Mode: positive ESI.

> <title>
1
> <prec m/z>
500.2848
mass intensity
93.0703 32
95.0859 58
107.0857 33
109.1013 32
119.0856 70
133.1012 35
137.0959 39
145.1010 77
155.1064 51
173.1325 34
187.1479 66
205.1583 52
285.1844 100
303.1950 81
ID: Ion C25H42NO9+, likely [M+NH4]+ of C25H38O9; structure open. (p = 0.93). Collision energy 27.5.
Fragment ions: 93.0703: C7H9+; 95.0859: C7H11+; 107.0857: C8H11+; 109.1013: C8H13+; 119.0856: C9H11+; 133.1012: C10H13+; 137.0959: C9H13O+; 145.1010: C11H13+; 155.1064: C9H15O2+; 173.1325: C13H17+; 187.1479: C14H19+; 205.1583: C14H21O+; 303.1950: C19H27O3+ (loss of C6H15NO6)

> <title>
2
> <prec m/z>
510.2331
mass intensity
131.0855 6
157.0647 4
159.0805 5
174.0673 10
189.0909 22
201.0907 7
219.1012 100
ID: [M+NH4]+ of C25H32O10; a weak lead is Schizandriside, COc1cc(C2c3cc(O)c(OC)cc3CC(CO)C2COC2OCC(O)C(O)C2O)ccc1O or something close to it. (p = 0.52). Collision energy 27.5.
Structure candidates for C25H32O10 [M+NH4]+, most likely first: 0.28 Schizandriside, COc1cc(C2c3cc(O)c(OC)cc3CC(CO)C2COC2OCC(O)C(O)C2O)ccc1O; 0.16 Isolariciresinol 9'-O-arabinofuranoside, COc1cc(C2c3cc(O)c(OC)cc3CC(CO)C2COC2OC(CO)C(O)C2O)ccc1O; 0.56 something else
Fragment ions: 131.0855: C10H11+; 157.0647: C11H9O+; 159.0805: C11H11O+; 189.0909: C12H13O2+; 201.0907: C13H13O2+; 219.1012: C13H15O3+

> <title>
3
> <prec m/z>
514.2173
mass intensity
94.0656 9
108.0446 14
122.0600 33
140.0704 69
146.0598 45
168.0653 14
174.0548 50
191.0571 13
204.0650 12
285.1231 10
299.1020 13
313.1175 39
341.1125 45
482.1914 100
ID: Tentative composition C26H32N3O8+. (p = 0.59). Collision energy 27.5.
Fragment ions: 94.0656: C6H8N+; 108.0446: C6H6NO+; 122.0600: C7H8NO+; 140.0704: C7H10NO2+; 146.0598: C9H8NO+; 168.0653: C8H10NO3+; 174.0548: C10H8NO2+; 191.0571: C10H9NO3+•; 204.0650: C11H10NO3+; 285.1231: C16H17N2O3+; 299.1020: C16H15N2O4+; 313.1175: C17H17N2O4+; 341.1125: C18H17N2O5+ (loss of C8H15NO3); 482.1914: C25H28N3O7+ (loss of CH4O)

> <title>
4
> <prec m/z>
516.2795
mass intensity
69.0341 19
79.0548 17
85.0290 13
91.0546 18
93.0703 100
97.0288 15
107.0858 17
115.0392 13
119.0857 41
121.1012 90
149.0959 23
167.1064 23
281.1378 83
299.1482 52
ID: Tentative composition C25H42NO10+. (p = 0.83). Collision energy 27.5.
Fragment ions: 69.0341: C4H5O+; 79.0548: C6H7+; 85.0290: C4H5O2+; 91.0546: C7H7+; 93.0703: C7H9+; 97.0288: C5H5O2+; 107.0858: C8H11+; 115.0392: C5H7O3+; 119.0857: C9H11+; 121.1012: C9H13+; 149.0959: C10H13O+; 167.1064: C10H15O2+; 281.1378: C15H21O5+; 299.1482: C15H23O6+

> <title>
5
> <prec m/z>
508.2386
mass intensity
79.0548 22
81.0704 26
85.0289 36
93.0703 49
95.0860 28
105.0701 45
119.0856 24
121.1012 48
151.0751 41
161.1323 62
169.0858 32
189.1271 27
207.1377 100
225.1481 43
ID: Tentative composition C22H38NO12+. (p = 0.81). Collision energy 27.5.
Fragment ions: 79.0548: C6H7+; 81.0704: C6H9+; 85.0289: C4H5O2+; 93.0703: C7H9+; 95.0860: C7H11+; 105.0701: C8H9+; 119.0856: C9H11+; 121.1012: C9H13+; 151.0751: C9H11O2+; 161.1323: C12H17+; 169.0858: C9H13O3+; 189.1271: C13H17O+; 207.1377: C13H19O2+; 225.1481: C13H21O3+

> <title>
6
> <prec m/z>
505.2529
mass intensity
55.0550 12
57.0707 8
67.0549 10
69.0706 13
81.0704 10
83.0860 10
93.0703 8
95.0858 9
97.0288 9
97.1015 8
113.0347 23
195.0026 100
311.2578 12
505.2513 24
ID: By mass alone: 113.0347 C4H5N2O2+, 97.1015 C7H13+, 97.0288 C5H5O2+, 95.0858 C7H11+, 93.0703 C7H9+, 83.0860 C6H11+, 81.0704 C6H9+, 69.0706 C5H9+, 67.0549 C5H7+. Collision energy 27.5.

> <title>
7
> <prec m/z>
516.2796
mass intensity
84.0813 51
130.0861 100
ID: By mass alone: 130.0861 C6H12NO2+, 84.0813 C5H10N+. Possible markers: 84.0813 (lysine or pipecolate immonium). Tentative formulas, best first: C25H42NO10+, score 0.87. Collision energy 27.5.

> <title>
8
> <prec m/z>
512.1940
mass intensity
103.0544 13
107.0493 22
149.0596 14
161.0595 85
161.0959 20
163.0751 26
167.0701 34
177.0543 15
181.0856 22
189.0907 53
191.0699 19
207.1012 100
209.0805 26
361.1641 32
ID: Tentative composition C24H34NO9S+. (p = 0.79). Collision energy 27.5.
Fragment ions: 103.0544: C8H7+; 107.0493: C7H7O+; 149.0596: C9H9O2+; 161.0595: C10H9O2+; 161.0959: C11H13O+; 163.0751: C10H11O2+; 167.0701: C9H11O3+; 177.0543: C10H9O3+; 181.0856: C10H13O3+; 189.0907: C12H13O2+; 191.0699: C11H11O3+; 207.1012: C12H15O3+; 209.0805: C11H13O4+; 361.1641: C20H25O6+ (loss of C4H9NO3S)

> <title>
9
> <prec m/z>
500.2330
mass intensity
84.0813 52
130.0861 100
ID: By mass alone: 130.0861 C6H12NO2+, 84.0813 C5H10N+. Possible markers: 84.0813 (lysine or pipecolate immonium). Tentative formulas, best first: C20H38NO13+, score 0.86; C33H30N3O2+, score 0.12. Collision energy 27.5.

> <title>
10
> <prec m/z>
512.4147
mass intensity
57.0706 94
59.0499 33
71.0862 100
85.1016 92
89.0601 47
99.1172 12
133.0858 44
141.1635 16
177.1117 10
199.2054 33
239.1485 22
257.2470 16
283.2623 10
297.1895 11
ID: [M+NH4]+ of C26H54O8; a weak lead is Dodecylheptaglycol, CCCCCCCCCCCCOCCOCCOCCOCCOCCOCCOCCO or something close to it. Class: Organooxygen compounds. (p = 0.52). Collision energy 27.5.
Fragment ions: 57.0706: C4H9+; 59.0499: C3H7O+; 71.0862: C5H11+; 85.1016: C6H13+; 89.0601: C4H9O2+; 99.1172: C7H15+; 133.0858: C6H13O3+; 141.1635: C10H21+; 177.1117: C8H17O4+; 199.2054: C13H27O+; 239.1485: C10H23O6+; 257.2470: C16H33O2+

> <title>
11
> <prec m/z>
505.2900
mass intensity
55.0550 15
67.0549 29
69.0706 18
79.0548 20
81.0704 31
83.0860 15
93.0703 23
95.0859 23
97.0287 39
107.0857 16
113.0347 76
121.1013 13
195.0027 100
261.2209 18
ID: Composition C27H41N2O7+; not identified further. Class: Pyrimidine nucleosides. (p = 0.98). Collision energy 27.5.
Fragment ions: 55.0550: C4H7+; 67.0549: C5H7+; 69.0706: C5H9+; 79.0548: C6H7+; 81.0704: C6H9+; 83.0860: C6H11+; 93.0703: C7H9+; 95.0859: C7H11+; 97.0287: C5H5O2+; 107.0857: C8H11+; 113.0347: C4H5N2O2+; 121.1013: C9H13+; 261.2209: C18H29O+

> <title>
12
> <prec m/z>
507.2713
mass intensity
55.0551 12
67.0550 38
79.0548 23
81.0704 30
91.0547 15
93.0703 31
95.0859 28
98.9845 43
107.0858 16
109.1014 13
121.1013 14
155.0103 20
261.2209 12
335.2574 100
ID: Probably LPG 18:3, C24H43O9P, as [M+H]+. (p = 0.90). Collision energy 27.5.
Fragment ions: 55.0551: C4H7+; 67.0550: C5H7+; 79.0548: C6H7+; 81.0704: C6H9+; 91.0547: C7H7+; 93.0703: C7H9+; 95.0859: C7H11+; 98.9845: H4O4P+; 107.0858: C8H11+; 109.1014: C8H13+; 121.1013: C9H13+; 155.0103: C3H8O5P+; 261.2209: C18H29O+; 335.2574: C21H35O3+ (loss of C3H9O6P)

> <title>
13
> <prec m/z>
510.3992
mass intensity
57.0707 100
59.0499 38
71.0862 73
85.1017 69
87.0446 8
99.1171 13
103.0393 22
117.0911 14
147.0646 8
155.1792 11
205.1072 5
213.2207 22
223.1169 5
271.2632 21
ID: Ion C26H56NO8+, likely [M+NH4]+ of C26H52O8; structure open. (p = 0.72). Collision energy 27.5.
Fragment ions: 57.0707: C4H9+; 59.0499: C3H7O+; 71.0862: C5H11+; 85.1017: C6H13+; 87.0446: C4H7O2+; 99.1171: C7H15+; 103.0393: C4H7O3+; 117.0911: C6H13O2+; 147.0646: C6H11O4+; 155.1792: C11H23+; 205.1072: C9H17O5+; 213.2207: C14H29O+; 223.1169: C9H19O6+; 271.2632: C17H35O2+

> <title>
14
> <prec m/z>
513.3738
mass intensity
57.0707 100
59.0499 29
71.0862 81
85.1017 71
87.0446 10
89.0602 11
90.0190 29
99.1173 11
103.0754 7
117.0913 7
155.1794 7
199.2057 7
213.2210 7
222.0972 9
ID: By mass alone: 155.1794 C11H23+, 117.0913 C6H13O2+, 103.0754 C5H11O2+, 99.1173 C7H15+, 89.0602 C4H9O2+, 87.0446 C4H7O2+, 85.1017 C6H13+, 71.0862 C5H11+. Collision energy 27.5.

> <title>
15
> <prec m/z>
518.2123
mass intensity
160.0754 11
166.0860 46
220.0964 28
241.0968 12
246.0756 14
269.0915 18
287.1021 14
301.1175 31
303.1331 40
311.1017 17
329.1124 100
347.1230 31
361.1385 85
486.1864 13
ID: Mass differences fit CH4O to 486.1864. Tentative formulas, best first: C25H32N3O9+, score 0.35. Collision energy 27.5.

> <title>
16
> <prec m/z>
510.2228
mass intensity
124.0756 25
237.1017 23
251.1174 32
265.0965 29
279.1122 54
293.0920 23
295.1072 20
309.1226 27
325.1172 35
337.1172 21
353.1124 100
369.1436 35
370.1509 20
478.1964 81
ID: Ion C27H32N3O7+, likely [M+H]+ of C27H31N3O7; structure open. (p = 0.83). Collision energy 27.5.
Fragment ions: 124.0756: C7H10NO+; 237.1017: C15H13N2O+; 251.1174: C16H15N2O+; 265.0965: C16H13N2O2+; 279.1122: C17H15N2O2+; 293.0920: C17H13N2O3+; 295.1072: C17H15N2O3+; 309.1226: C18H17N2O3+; 325.1172: C15H19NO7+•; 337.1172: C16H19NO7+•; 353.1124: C19H17N2O5+ (loss of C8H15NO2); 369.1436: C20H21N2O5+ (loss of C7H11NO2); 478.1964: C26H28N3O6+ (loss of CH4O)

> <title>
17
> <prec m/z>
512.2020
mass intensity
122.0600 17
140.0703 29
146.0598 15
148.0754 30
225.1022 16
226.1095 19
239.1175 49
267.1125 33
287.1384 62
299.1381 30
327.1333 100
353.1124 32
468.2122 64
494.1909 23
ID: Mass differences fit CO2 to 468.2122. Tentative formulas, best first: C26H30N3O8+, score 0.69. The first would be C26H29N3O8 as [M+H]+. Assuming C26H30N3O8+: main product ions: 494.1909 C26H28N3O7+, 468.2122 C25H30N3O6+, 353.1124 C19H17N2O5+, 327.1333 C18H19N2O4+, 287.1384 C16H19N2O3+, 267.1125 C16H15N2O2+, 239.1175 C15H15N2O+, 225.1022 C14H13N2O+, 148.0754 C9H10NO+, 146.0598 C9H8NO+, 140.0703 C7H10NO2+, 122.0600 C7H8NO+. Collision energy 27.5.

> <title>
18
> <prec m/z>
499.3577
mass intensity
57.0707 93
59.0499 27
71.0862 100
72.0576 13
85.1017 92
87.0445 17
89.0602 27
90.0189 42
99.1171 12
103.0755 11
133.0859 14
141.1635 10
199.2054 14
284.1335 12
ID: By mass alone: 141.1635 C10H21+, 133.0859 C6H13O3+, 103.0755 C5H11O2+, 99.1171 C7H15+, 89.0602 C4H9O2+, 87.0445 C4H7O2+, 85.1017 C6H13+, 71.0862 C5H11+. Possible markers: 89.0602 (polyethylene glycol unit). Collision energy 27.5.

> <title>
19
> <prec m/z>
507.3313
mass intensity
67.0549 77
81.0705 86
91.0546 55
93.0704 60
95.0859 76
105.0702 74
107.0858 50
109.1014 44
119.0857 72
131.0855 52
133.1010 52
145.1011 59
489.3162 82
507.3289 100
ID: By mass alone: 145.1011 C11H13+, 133.1010 C10H13+, 131.0855 C10H11+, 119.0857 C9H11+, 109.1014 C8H13+, 107.0858 C8H11+, 105.0702 C8H9+, 95.0859 C7H11+, 93.0704 C7H9+, 91.0546 C7H7+, 81.0705 C6H9+. Possible markers: 91.0546 (benzyl or tropylium). Collision energy 27.5.

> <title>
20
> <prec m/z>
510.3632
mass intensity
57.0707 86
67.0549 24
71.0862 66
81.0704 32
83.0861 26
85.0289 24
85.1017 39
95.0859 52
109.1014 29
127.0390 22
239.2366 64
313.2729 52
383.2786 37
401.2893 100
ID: [M+NH4]+ of C25H48O9; a weak lead is CCCCCCCCCCCCCCCC(=O)OCC1OC(OCC(O)CO)C(O)C(O)C1O or something close to it. (p = 0.51). Collision energy 27.5.
Structure candidates for C25H48O9 [M+NH4]+, most likely first: 0.23 CCCCCCCCCCCCCCCC(=O)OCC1OC(OCC(O)CO)C(O)C(O)C1O; 0.77 something else
Fragment ions: 57.0707: C4H9+; 67.0549: C5H7+; 71.0862: C5H11+; 81.0704: C6H9+; 83.0861: C6H11+; 85.0289: C4H5O2+; 85.1017: C6H13+; 95.0859: C7H11+; 109.1014: C8H13+; 127.0390: C6H7O3+; 239.2366: C16H31O+; 313.2729: C19H37O3+ (loss of C6H15NO6); 383.2786: C22H39O5+ (loss of C3H13NO4); 401.2893: C22H41O6+ (loss of C3H11NO3)

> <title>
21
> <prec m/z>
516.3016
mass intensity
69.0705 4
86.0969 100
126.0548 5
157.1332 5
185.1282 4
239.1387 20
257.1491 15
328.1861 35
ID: By mass alone: 126.0548 C6H8NO2+, 86.0969 C5H12N+. Possible markers: 86.0969 (leucine or isoleucine immonium). Collision energy 27.5.

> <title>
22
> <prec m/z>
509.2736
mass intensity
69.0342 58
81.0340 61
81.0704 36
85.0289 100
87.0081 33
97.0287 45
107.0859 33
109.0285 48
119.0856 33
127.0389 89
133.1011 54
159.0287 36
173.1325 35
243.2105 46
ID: Tentative composition C27H41O9+. (p = 0.63). Collision energy 27.5.
Fragment ions: 69.0342: C4H5O+; 81.0340: C5H5O+; 81.0704: C6H9+; 85.0289: C4H5O2+; 87.0081: C3H3O3+; 97.0287: C5H5O2+; 107.0859: C8H11+; 109.0285: C6H5O2+; 119.0856: C9H11+; 127.0389: C6H7O3+; 133.1011: C10H13+; 159.0287: C6H7O5+; 173.1325: C13H17+; 243.2105: C18H27+

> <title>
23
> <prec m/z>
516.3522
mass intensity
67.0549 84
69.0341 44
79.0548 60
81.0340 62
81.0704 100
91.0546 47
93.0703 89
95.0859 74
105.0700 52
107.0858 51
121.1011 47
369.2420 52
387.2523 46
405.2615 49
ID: Ion C27H50NO8+, likely [M+NH4]+ of C27H46O8; structure open. (p = 0.89). Collision energy 27.5.
Fragment ions: 67.0549: C5H7+; 69.0341: C4H5O+; 79.0548: C6H7+; 81.0340: C5H5O+; 81.0704: C6H9+; 91.0546: C7H7+; 93.0703: C7H9+; 95.0859: C7H11+; 105.0700: C8H9+; 107.0858: C8H11+; 121.1011: C9H13+; 369.2420: C24H33O3+ (loss of C3H17NO5); 387.2523: C24H35O4+ (loss of C3H15NO4)

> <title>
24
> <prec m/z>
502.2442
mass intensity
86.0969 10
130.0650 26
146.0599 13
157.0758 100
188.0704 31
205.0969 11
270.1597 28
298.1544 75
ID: By mass alone: 157.0758 C10H9N2+, 130.0650 C9H8N+, 86.0969 C5H12N+. Possible markers: 130.0650 (indole methylene). Collision energy 27.5.

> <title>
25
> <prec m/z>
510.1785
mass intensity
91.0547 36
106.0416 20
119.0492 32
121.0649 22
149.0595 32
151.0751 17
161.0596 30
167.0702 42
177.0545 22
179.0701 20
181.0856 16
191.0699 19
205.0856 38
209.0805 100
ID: Tentative composition C24H32NO9S+. (p = 0.79). Collision energy 27.5.
Fragment ions: 91.0547: C7H7+; 106.0416: C7H6O+•; 119.0492: C8H7O+; 121.0649: C8H9O+; 149.0595: C9H9O2+; 151.0751: C9H11O2+; 161.0596: C10H9O2+; 167.0702: C9H11O3+; 177.0545: C10H9O3+; 179.0701: C10H11O3+; 181.0856: C10H13O3+; 191.0699: C11H11O3+; 205.0856: C12H13O3+; 209.0805: C11H13O4+

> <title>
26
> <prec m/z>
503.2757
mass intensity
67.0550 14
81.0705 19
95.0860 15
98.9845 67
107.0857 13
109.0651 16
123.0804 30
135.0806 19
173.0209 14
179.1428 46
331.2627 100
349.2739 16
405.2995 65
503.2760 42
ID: Tentative composition C25H44O8P+. (p = 0.56). Collision energy 27.5.
Fragment ions: 67.0550: C5H7+; 81.0705: C6H9+; 95.0860: C7H11+; 98.9845: H4O4P+; 107.0857: C8H11+; 109.0651: C7H9O+; 123.0804: C8H11O+; 135.0806: C9H11O+; 173.0209: C3H10O6P+; 179.1428: C12H19O+; 331.2627: C22H35O2+ (loss of C3H9O6P); 349.2739: C22H37O3+ (loss of C3H7O5P); 405.2995: C25H41O4+ (loss of H3PO4); 503.2760: precursor

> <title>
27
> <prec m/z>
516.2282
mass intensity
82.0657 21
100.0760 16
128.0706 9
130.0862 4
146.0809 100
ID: By mass alone: 146.0809 C6H12NO3+, 128.0706 C6H10NO2+, 100.0760 C5H10NO+, 82.0657 C5H8N+. Tentative formulas, best first: C20H38NO14+, score 0.89. Collision energy 27.5.

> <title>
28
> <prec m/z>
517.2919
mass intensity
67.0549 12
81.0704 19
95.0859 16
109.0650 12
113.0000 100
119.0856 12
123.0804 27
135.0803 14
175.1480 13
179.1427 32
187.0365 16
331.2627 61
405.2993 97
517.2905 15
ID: Tentative composition C26H46O8P+. (p = 0.67). Collision energy 27.5.
Fragment ions: 67.0549: C5H7+; 81.0704: C6H9+; 95.0859: C7H11+; 109.0650: C7H9O+; 113.0000: CH6O4P+; 119.0856: C9H11+; 123.0804: C8H11O+; 135.0803: C9H11O+; 175.1480: C13H19+; 179.1427: C12H19O+; 187.0365: C4H12O6P+; 331.2627: C22H35O2+ (loss of C4H11O6P); 405.2993: C25H41O4+ (loss of CH5O4P); 517.2905: precursor

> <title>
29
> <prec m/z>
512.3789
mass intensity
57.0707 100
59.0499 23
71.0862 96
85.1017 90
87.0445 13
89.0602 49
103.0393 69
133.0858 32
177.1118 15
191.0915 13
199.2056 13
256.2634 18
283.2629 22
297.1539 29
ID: Tentative composition C25H54NO9+. (p = 0.62). Collision energy 27.5.
Fragment ions: 57.0707: C4H9+; 59.0499: C3H7O+; 71.0862: C5H11+; 85.1017: C6H13+; 87.0445: C4H7O2+; 89.0602: C4H9O2+; 103.0393: C4H7O3+; 133.0858: C6H13O3+; 177.1118: C8H17O4+; 191.0915: C8H15O5+; 199.2056: C13H27O+; 256.2634: C16H34NO+; 297.1539: C12H25O8+

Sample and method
Species named by the depositors: Pithecellobium dulce
Mass spectrometer: Q Exactive
Title: Reference metabolome of Pithecellobium dulce, several tissues, redundant spectra removed
